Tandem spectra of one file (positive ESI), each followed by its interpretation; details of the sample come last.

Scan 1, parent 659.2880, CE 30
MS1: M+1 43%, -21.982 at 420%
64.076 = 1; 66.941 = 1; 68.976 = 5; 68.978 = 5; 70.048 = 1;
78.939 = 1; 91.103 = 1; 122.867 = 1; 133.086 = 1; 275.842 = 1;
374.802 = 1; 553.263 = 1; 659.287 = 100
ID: Ion formula probably C33H50NaO8P2+. This ion alone may not settle the call. Retention time: 4.5 min.

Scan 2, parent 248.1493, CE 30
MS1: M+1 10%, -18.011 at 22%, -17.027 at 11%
57.034 = 39 <C3H5O+>; 59.050 = 70 <C3H7O+>; 60.082 = 53; 69.046 = 34; 71.050 = 45 <C4H7O+>;
74.097 = 70; 85.065 = 31 <C5H9O+>; 97.065 = 54 <C6H9O+>; 99.045 = 81 <C5H7O2+>; 101.060 = 100 <C5H9O2+>;
111.081 = 31 <C7H11O+>; 113.060 = 66 <C6H9O2+>; 121.101 = 21 <C9H13+>; 123.081 = 57 <C8H11O+>; 131.070 = 35 <C6H11O3+>;
137.096 = 17 <C9H13O+>; 171.065 = 38 <C8H11O4+ (loss of C3H11NO)>; 195.102 = 15 <C11H15O3+ (loss of 2 H2O + NH3)>
ID: Ion formula probably C11H22NO5+. Confidence 0.87. Retention time: 4.9 min.

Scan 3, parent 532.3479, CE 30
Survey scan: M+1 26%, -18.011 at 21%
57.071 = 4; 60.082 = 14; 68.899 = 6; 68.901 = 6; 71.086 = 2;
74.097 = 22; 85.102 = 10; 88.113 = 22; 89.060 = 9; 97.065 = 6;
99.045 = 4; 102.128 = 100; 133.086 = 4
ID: Tentative formulas, best first: C27H50NO9+, score 0.81. Under C27H50NO9+: assigned ions: 99.045 C5H7O2+, 97.065 C6H9O+, 89.060 C4H9O2+, 85.102 C6H13+. Retention time: 5.0 min.

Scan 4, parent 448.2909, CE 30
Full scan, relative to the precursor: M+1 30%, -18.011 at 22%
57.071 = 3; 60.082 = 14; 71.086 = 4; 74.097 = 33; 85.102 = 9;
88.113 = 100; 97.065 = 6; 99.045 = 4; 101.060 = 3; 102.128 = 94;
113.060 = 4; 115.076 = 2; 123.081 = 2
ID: Tentative formulas, best first: C22H42NO8+, score 0.87. Under C22H42NO8+: main product ions: 113.060 C6H9O2+, 99.045 C5H7O2+, 97.065 C6H9O+, 85.102 C6H13+. Retention time: 5.0 min.

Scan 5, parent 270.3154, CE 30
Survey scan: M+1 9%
57.071 = 1 <C4H9+>; 69.071 = 1 <C5H9+>; 71.086 = 1 <C5H11+>; 81.070 = 1; 83.086 = 1 <C6H11+>;
85.102 = 1 <C6H13+>; 88.113 = 1; 91.055 = 1; 95.086 = 1; 97.065 = 1;
101.060 = 1; 102.128 = 4; 109.102 = 1; 111.044 = 1; 111.081 = 1;
113.060 = 1; 123.081 = 1; 270.315 = 100 <C18H40N+ precursor>
ID: Ion formula probably C18H40N+. Confidence 0.90. Retention time: 4.6 min.

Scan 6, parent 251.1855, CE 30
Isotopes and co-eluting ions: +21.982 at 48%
57.034 = 6 <C3H5O+>; 59.050 = 100 <C3H7O+>; 81.071 = 3; 98.985 = 12; 111.044 = 3;
117.091 = 12 <C6H13O2+>; 121.101 = 3; 123.081 = 6 <C8H11O+>; 125.060 = 3; 149.023 = 3;
167.107 = 4
ID: Tentatively Tetrapropylene glycol, CC(O)COC(C)COC(C)COC(C)CO or a related isomer (C12H26O5, [M+H]+). Class: Organooxygen compounds. Confidence 0.51. Retention time: 4.7 min.
Structure candidates for C12H26O5 [M+H]+, most likely first: Tetrapropylene glycol, CC(O)COC(C)COC(C)COC(C)CO: 0.32; CC(O)COCC(C)OC(C)COCC(C)O: 0.07; 1-[2-[2-(2-hydroxypropoxy)propoxy]propoxy]propan-2-ol, CC(O)COCC(C)OCC(C)OCC(C)O: 0.06; 3-[3-[3-(3-hydroxypropoxy)propoxy]propoxy]propan-1-ol, OCCCOCCCOCCCOCCCO: 0.04; not listed: 0.51

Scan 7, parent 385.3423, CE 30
59.061 = 3; 60.082 = 3; 74.097 = 6 <C4H12N+>; 84.081 = 100 <C5H10N+>; 88.113 = 6 <C5H14N+>;
102.128 = 14 <C6H16N+>; 123.042 = 2; 123.081 = 3; 129.103 = 2; 130.086 = 10 <C6H12NO2+>;
147.113 = 7 <C6H15N2O2+>; 322.310 = 3; 385.342 = 4 <C22H45N2O3+ precursor>
ID: Likely formula C22H44N2O3 ([M+H]+, ion C22H45N2O3+). Class: Carboxylic acids and derivatives. Confidence 0.96. Retention time: 4.7 min.
Structure candidates for C22H44N2O3 [M+H]+, most likely first: 2-amino-6-(hexadecanoylamino)hexanoic acid, CCCCCCCCCCCCCCCC(=O)NCCCCC(N)C(=O)O: 0.18; Lys-C16:0, CCCCCCCCCCCCCCCC(=O)NC(CCCCN)C(=O)O: 0.12; not listed: 0.70

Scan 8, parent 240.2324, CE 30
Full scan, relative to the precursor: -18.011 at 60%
59.050 = 6 <C3H7O+>; 72.081 = 7 <C4H10N+>; 86.097 = 14 <C5H12N+>; 89.060 = 3; 100.113 = 41 <C6H14N+>;
109.065 = 5 <C7H9O+>; 111.044 = 3; 111.081 = 3 <C7H11O+>; 123.081 = 3 <C8H11O+>; 123.117 = 2 <C9H15+>;
133.086 = 3; 139.075 = 2; 140.143 = 9 <C9H18N+>; 141.128 = 3 <C9H17O+ (loss of C6H13N)>; 141.139 = 2;
155.155 = 2; 183.186 = 7; 240.232 = 100 <C15H30NO+ precursor>
ID: Ion formula probably C15H30NO+. Confidence 0.78. Retention time: 5.1 min.

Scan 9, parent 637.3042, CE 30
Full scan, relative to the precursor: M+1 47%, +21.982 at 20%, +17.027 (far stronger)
57.071 = 20 <C4H9+>; 83.050 = 7 <C5H7O+>; 147.117 = 11 <C11H15+>; 189.164 = 3; 239.047 = 8 <C11H12O4P+>;
295.109 = 5 <C15H20O4P+>; 337.024 = 42 <C11H15O8P2+>; 393.086 = 49 <C15H23O8P2+>; 469.118 = 23 <C21H27O8P2+>; 525.180 = 92 <C25H35O8P2+>;
581.243 = 100 <C29H43O8P2+ (loss of C4H8)>; 637.306 = 3 <C33H51O8P2+ precursor>
ID: Ion formula probably C33H51O8P2+. Class: Organic phosphoric acids and derivatives. Confidence 0.77. Retention time: 4.4 min.

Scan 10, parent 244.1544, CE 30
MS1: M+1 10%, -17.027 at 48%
60.082 = 15; 74.097 = 27; 107.086 = 13 <C8H11+>; 109.065 = 22 <C7H9O+>; 109.102 = 12 <C8H13+>;
121.101 = 53 <C9H13+>; 123.081 = 46 <C8H11O+>; 139.112 = 17 <C9H15O+>; 149.096 = 31 <C10H13O+ (loss of C2H9NO3)>; 163.112 = 13 <C11H15O+ (loss of CH7NO3)>;
167.107 = 91 <C10H15O2+ (loss of C2H7NO2)>; 169.086 = 70 <C9H13O3+ (loss of C3H9NO)>; 181.122 = 20 <C11H17O2+ (loss of CH5NO2)>; 198.185 = 18; 209.118 = 21 <C12H17O3+ (loss of H2O + NH3)>;
216.196 = 13; 226.180 = 23; 226.217 = 100
ID: Composition C12H22NO4+; not identified further. Confidence 1.00. Retention time: 4.6 min.

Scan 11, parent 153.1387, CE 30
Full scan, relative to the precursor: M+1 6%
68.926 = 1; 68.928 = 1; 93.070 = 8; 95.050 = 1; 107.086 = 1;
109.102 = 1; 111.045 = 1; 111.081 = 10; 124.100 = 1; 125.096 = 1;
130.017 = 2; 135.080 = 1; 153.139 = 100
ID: Ion formula probably C9H17N2+. Retention time: 5.0 min.

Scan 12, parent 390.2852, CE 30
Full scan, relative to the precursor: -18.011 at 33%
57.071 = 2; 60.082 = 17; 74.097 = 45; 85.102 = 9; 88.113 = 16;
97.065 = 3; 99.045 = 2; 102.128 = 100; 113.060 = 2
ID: Fragments with one fitting formula: 102.128 C6H16N+, 88.113 C5H14N+, 85.102 C6H13+, 74.097 C4H12N+, 60.082 C3H10N+. Tentative formulas, best first: C20H40NO6+, score 0.90. Retention time: 4.8 min.

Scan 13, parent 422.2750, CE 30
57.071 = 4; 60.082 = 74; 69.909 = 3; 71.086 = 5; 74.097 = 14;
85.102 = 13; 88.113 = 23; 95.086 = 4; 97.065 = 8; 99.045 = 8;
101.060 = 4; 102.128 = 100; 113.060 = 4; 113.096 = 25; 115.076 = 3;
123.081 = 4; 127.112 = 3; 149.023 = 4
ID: Tentative formulas, best first: C20H40NO8+, score 0.86. Under C20H40NO8+: main product ions: 113.096 C7H13O+, 101.060 C5H9O2+, 99.045 C5H7O2+, 97.065 C6H9O+, 85.102 C6H13+, 71.086 C5H11+, 57.071 C4H9+. The spectrum may be mixed. Retention time: 4.2 min.

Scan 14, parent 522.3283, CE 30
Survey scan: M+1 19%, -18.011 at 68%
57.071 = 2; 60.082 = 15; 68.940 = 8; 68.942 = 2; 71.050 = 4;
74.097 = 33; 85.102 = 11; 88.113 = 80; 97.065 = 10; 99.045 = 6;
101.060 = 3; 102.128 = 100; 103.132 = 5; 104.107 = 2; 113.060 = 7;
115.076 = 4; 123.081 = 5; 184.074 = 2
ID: Tentative formulas, best first: C25H48NO10+, score 0.77. Under C25H48NO10+: peaks explained: 123.081 C8H11O+, 115.076 C6H11O2+, 113.060 C6H9O2+, 99.045 C5H7O2+, 97.065 C6H9O+, 85.102 C6H13+. Retention time: 4.2 min.

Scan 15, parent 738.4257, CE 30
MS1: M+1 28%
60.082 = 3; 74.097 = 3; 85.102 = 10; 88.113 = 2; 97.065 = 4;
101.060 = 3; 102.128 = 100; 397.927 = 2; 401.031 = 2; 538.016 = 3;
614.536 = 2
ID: Fragments with one fitting formula: 102.128 C6H16N+, 85.102 C6H13+. Tentative formulas, best first: C33H65NNaO15+, score 0.12. Retention time: 5.0 min.

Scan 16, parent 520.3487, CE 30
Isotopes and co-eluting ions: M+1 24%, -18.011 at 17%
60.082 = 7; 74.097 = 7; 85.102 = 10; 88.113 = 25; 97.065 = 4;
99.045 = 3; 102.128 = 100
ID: Tentative formulas, best first: C26H50NO9+, score 0.85. Under C26H50NO9+: main product ions: 102.128 C6H16N+, 88.113 C5H14N+, 85.102 C6H13+, 74.097 C4H12N+, 60.082 C3H10N+. Retention time: 5.2 min.

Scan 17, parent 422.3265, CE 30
60.082 = 79; 67.055 = 9 <C5H7+>; 74.097 = 15; 81.071 = 8 <C6H9+>; 85.102 = 10 <C6H13+>;
86.097 = 19; 88.113 = 27; 93.070 = 6 <C7H9+>; 95.086 = 10 <C7H11+>; 97.065 = 11 <C6H9O+>;
99.045 = 8 <C5H7O2+>; 102.128 = 100; 109.102 = 7 <C8H13+>; 119.086 = 8 <C9H11+>; 121.102 = 6 <C9H13+>;
125.000 = 22; 159.117 = 6 <C12H15+>; 184.073 = 16 <C9H12O4+•>
ID: Ion formula probably C25H44NO4+. Confidence 0.70. The spectrum may be mixed. Retention time: 5.2 min.

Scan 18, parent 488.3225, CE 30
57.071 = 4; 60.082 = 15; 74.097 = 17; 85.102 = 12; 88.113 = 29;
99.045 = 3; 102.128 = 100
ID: Fragments with one fitting formula: 102.128 C6H16N+, 88.113 C5H14N+, 85.102 C6H13+, 74.097 C4H12N+, 60.082 C3H10N+. Tentative formulas, best first: C25H46NO8+, score 0.84. Retention time: 4.7 min.

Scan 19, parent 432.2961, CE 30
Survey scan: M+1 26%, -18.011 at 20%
57.071 = 2; 60.082 = 17; 74.097 = 29; 85.102 = 10 <C6H13+>; 88.113 = 76;
97.065 = 5 <C6H9O+>; 99.045 = 4 <C5H7O2+>; 102.128 = 100; 111.081 = 2; 113.060 = 3;
115.076 = 2; 123.081 = 3; 169.086 = 2
ID: Ion formula probably C22H42NO7+. Confidence 0.50. Retention time: 4.5 min.

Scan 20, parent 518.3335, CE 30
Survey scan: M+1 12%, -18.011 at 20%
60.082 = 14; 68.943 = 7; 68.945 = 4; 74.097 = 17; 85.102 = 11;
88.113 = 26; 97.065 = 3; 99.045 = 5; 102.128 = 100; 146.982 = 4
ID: Tentative formulas, best first: C26H48NO9+, score 0.68. Under C26H48NO9+: fragment formulas: 99.045 C5H7O2+, 85.102 C6H13+. Retention time: 4.2 min.

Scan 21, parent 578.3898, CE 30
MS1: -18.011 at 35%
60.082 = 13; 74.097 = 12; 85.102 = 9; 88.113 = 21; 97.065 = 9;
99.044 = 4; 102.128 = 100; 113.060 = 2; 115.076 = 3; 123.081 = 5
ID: Tentative formulas, best first: C29H56NO10+, score 0.65. Under C29H56NO10+: main product ions: 123.081 C8H11O+, 99.044 C5H7O2+, 97.065 C6H9O+, 85.102 C6H13+. Retention time: 5.1 min.

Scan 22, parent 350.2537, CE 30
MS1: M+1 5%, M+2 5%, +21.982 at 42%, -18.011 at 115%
59.050 = 2; 60.082 = 14; 69.102 = 3; 71.050 = 2; 74.097 = 10;
85.102 = 9 <C6H13+>; 88.113 = 13; 95.086 = 2; 97.065 = 6 <C6H9O+>; 99.045 = 4;
101.060 = 4; 102.128 = 100; 111.081 = 3; 113.060 = 3; 115.076 = 2;
123.081 = 2; 131.070 = 2
ID: Ion formula probably C17H36NO6+. Confidence 0.73. Retention time: 4.9 min.

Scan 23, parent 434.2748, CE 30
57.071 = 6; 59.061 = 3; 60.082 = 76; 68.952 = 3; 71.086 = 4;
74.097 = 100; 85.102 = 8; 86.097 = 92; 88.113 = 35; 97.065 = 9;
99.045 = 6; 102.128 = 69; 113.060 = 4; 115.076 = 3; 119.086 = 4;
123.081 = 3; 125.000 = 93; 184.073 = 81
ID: Fragments with one fitting formula: 102.128 C6H16N+, 99.045 C5H7O2+, 97.065 C6H9O+, 88.113 C5H14N+, 86.097 C5H12N+, 85.102 C6H13+, 74.097 C4H12N+, 60.082 C3H10N+, 57.071 C4H9+. The spectrum may be mixed. Retention time: 5.2 min.

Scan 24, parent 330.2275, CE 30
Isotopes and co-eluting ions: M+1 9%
60.082 = 51 <C3H10N+>; 71.086 = 3; 74.097 = 44 <C4H12N+>; 85.102 = 9 <C6H13+>; 88.113 = 50 <C5H14N+>;
95.086 = 5 <C7H11+>; 97.065 = 5 <C6H9O+>; 98.985 = 35; 99.045 = 4 <C5H7O2+>; 102.128 = 100 <C6H16N+>;
113.060 = 5 <C6H9O2+>; 123.081 = 7 <C8H11O+>; 169.086 = 3
ID: Ion formula probably C17H32NO5+. This ion alone may not settle the call. Confidence 0.84. Retention time: 4.9 min.

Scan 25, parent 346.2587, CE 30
57.071 = 3; 60.082 = 31 <C3H10N+>; 69.071 = 2; 74.097 = 54 <C4H12N+>; 85.102 = 9 <C6H13+>;
88.113 = 16 <C5H14N+>; 95.086 = 3; 97.065 = 7 <C6H9O+>; 99.045 = 7 <C5H7O2+>; 101.060 = 4 <C5H9O2+>;
102.128 = 100 <C6H16N+>; 109.065 = 2; 111.081 = 3; 113.060 = 8 <C6H9O2+>; 123.081 = 2;
123.117 = 2
ID: Ion formula probably C18H36NO5+. Confidence 0.80. The spectrum may be mixed. Retention time: 4.8 min.

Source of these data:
Organism: Homo sapiens
Acquired on: Thermo Q Exactive Orbitrap
This injection: material: pancreatic cancer cells; extract: methanol/MTBE/water lipid extraction (upper MTBE phase); strain: MiaPaCa-2; chromatography: Reversed phase; Cadenza CD-C18 HPLC column (3.0 μm) 2.0 mm i.d. x 150 mm length (Imtakt, CD025)
Title: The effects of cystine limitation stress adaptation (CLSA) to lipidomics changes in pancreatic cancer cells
